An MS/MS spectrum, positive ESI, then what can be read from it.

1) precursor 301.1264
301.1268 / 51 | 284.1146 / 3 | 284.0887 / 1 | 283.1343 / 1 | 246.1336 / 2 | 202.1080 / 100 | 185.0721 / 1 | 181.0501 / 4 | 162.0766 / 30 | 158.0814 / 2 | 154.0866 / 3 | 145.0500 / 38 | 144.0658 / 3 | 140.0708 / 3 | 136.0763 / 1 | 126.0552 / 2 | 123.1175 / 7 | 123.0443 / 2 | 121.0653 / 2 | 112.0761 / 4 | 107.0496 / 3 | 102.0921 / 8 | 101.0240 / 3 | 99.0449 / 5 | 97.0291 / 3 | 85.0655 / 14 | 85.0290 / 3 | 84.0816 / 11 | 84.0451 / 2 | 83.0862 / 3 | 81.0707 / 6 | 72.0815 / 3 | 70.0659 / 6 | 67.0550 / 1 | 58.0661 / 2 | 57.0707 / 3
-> By mass alone: 162.0766 C6H12NO4+, 145.0500 C6H9O4+, 123.1175 C9H15+, 102.0921 C5H12NO+, 99.0449 C5H7O2+, 85.0655 C5H9O+, 84.0816 C5H10N+, 81.0707 C6H9+, 70.0659 C4H8N+. Eluted at 2.9 min.

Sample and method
Organism: Cyrtopodium glutiniferum
Instrument: Q Exactive Plus
Preparation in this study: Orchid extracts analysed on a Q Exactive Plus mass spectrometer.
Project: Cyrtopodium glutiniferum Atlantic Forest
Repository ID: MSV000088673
